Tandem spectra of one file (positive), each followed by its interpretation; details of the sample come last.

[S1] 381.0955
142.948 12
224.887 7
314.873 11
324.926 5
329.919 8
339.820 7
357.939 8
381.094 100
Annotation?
Tentative composition C19H18NaO7+. This scan alone may not settle the call. RT 5.6 min.

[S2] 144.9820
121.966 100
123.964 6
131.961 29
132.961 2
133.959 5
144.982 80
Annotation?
Likely inorganic or metal-containing ion. RT 6.5 min.

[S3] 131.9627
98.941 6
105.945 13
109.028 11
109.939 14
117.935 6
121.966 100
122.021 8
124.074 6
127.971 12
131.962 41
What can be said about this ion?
Likely inorganic or metal-containing ion. RT 7.0 min.

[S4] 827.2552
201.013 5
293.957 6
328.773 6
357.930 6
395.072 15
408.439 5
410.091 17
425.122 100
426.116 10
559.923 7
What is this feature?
Tentatively Nobiletin, COc1ccc(-c2cc(=O)c3c(OC)c(OC)c(OC)c(OC)c3o2)cc1OC or a related isomer (C21H22O8, [2M+Na]+). This ion alone may not settle the call. RT 5.3 min.

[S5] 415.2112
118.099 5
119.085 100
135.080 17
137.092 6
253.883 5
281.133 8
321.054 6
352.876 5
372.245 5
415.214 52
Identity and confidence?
C24H31O6+; most likely C24H30O6 as [M+H]+. No structure assigned. RT 6.2 min.
Peak assignments: 119.085 = C9H11+ | 135.080 = C9H11O+ | 281.133 = C22H17+ | 415.214 = C24H31O6+ precursor

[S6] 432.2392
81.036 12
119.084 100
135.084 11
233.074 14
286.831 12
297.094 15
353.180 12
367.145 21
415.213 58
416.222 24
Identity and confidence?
Tentative composition C24H34NO6+. RT 6.2 min.
Peak assignments: 119.084 = C9H11+ | 415.213 = C24H31O6+ (NH3 lost)

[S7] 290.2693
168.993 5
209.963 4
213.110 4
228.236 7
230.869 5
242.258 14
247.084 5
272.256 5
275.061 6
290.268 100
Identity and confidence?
Tentative composition C16H36NO3+. This scan alone may not settle the call. RT 5.5 min.

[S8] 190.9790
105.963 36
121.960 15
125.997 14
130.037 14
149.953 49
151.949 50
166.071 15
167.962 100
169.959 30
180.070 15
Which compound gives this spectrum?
Likely inorganic or metal-containing ion. This scan alone may not settle the call. RT 6.7 min.

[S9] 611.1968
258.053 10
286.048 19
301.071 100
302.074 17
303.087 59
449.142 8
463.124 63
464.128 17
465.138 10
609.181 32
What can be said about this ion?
[M+H]+ of C28H34O15; probably Hesperidin, COc1ccc(C2CC(=O)c3c(O)cc(OC4OC(COC5OC(C)C(O)C(O)C5O)C(O)C(O)C4O)cc3O2)cc1O or a near isomer. Class: Flavonoids. RT 2.8 min.
Peak assignments: 301.071 = C16H13O6+ | 303.087 = C16H15O6+ | 449.142 = C22H25O10+ | 463.124 = C22H23O11+ | 465.138 = C22H25O11+
Possible structures for C28H34O15 [M+H]+ (probability): Hesperidin, COc1ccc(C2CC(=O)c3c(O)cc(OC4OC(COC5OC(C)C(O)C(O)C5O)C(O)C(O)C4O)cc3O2)cc1O 35% | Neohesperidin, COc1ccc(C2CC(=O)c3c(O)cc(OC4OC(CO)C(O)C(O)C4OC4OC(C)C(O)C(O)C4O)cc3O2)cc1O 4% | Clematin, COc1cc(C2CC(=O)c3c(O)cc(OC4OC(COC5OC(C)C(O)C(O)C5O)C(O)C(O)C4O)cc3O2)ccc1O 4% | COc1ccc(C=CC(=O)c2c(O)cc(OC3OC(CO)C(O)C(O)C3OC3OC(C)C(O)C(O)C3O)cc2O)cc1O 4% | not listed 53%

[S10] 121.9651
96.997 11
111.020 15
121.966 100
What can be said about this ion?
Likely inorganic or metal-containing ion. This scan alone may not settle the call. RT 6.1 min.

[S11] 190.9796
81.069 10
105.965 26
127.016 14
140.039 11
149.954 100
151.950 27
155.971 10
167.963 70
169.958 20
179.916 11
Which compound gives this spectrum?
Likely inorganic or metal-containing ion. RT 5.5 min.

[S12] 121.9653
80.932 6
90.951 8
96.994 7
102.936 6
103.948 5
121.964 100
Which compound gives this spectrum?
Likely inorganic or metal-containing ion. This scan alone may not settle the call. RT 6.6 min.

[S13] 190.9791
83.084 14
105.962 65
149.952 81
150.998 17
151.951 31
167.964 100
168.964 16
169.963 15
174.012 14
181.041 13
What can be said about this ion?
Likely inorganic or metal-containing ion. RT 6.1 min.

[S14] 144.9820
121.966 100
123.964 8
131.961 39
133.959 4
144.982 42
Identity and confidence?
Likely inorganic or metal-containing ion. RT 7.1 min.

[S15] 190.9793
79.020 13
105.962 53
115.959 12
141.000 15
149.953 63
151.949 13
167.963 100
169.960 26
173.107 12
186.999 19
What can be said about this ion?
Likely inorganic or metal-containing ion. This scan alone may not settle the call. RT 5.0 min.

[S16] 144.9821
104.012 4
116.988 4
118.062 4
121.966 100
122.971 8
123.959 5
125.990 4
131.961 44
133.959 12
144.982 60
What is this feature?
Likely inorganic or metal-containing ion. RT 2.9 min.

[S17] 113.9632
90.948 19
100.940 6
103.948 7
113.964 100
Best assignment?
Likely inorganic or metal-containing ion. RT 3.2 min.

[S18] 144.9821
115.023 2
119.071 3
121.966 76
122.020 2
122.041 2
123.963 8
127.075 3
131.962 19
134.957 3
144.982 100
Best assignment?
Likely inorganic or metal-containing ion. RT 3.5 min.

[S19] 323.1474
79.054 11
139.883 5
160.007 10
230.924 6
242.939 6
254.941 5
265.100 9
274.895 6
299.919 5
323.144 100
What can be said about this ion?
The ion is C15H24NaO6+. This ion alone may not settle the call. RT 5.7 min.

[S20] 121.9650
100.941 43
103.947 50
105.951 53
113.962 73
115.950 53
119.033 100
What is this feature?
Likely inorganic or metal-containing ion. This scan alone may not settle the call. RT 5.6 min.

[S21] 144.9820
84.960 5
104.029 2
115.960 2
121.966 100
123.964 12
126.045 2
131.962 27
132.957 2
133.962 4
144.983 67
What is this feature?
Likely inorganic or metal-containing ion. RT 4.9 min.

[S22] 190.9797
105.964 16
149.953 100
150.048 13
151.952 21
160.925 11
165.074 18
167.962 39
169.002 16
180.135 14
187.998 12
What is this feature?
Likely inorganic or metal-containing ion. This scan alone may not settle the call. RT 4.5 min.

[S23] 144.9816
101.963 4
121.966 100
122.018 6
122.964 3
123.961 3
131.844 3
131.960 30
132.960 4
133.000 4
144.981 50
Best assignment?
Likely inorganic or metal-containing ion. RT 4.3 min.

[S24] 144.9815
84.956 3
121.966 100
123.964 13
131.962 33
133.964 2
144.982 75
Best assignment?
Likely inorganic or metal-containing ion. RT 6.0 min.

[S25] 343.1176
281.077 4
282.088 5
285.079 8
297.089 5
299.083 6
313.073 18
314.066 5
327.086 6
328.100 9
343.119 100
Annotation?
C19H19O6+; most likely C19H18O6 as [M+H]+. No structure assigned. RT 5.3 min.

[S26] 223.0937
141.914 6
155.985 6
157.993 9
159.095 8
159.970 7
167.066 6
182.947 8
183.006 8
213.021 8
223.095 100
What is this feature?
The ion is C10H16NaO4+. This ion alone may not settle the call. RT 4.6 min.

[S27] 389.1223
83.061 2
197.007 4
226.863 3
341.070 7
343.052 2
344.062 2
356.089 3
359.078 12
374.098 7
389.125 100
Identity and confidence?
C20H21O8+; most likely C20H20O8 as [M+H]+. No structure assigned. RT 6.1 min.

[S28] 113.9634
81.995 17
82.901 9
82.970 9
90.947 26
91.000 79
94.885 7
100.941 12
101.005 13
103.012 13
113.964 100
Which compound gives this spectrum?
Likely inorganic or metal-containing ion. This scan alone may not settle the call. RT 5.9 min.

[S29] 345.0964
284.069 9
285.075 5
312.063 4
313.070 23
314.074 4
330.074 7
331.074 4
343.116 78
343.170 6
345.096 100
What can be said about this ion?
The ion is C18H17O7+. This scan alone may not settle the call. RT 4.9 min.

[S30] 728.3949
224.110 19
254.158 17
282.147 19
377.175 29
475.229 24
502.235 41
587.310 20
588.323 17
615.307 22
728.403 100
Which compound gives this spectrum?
No confident formula. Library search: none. RT 3.9 min.

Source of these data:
Species: Citrus sinensis
MS platform: maXis 4G
Strain: Valencia orange
Extract: ethanol
Material: leaf
Title: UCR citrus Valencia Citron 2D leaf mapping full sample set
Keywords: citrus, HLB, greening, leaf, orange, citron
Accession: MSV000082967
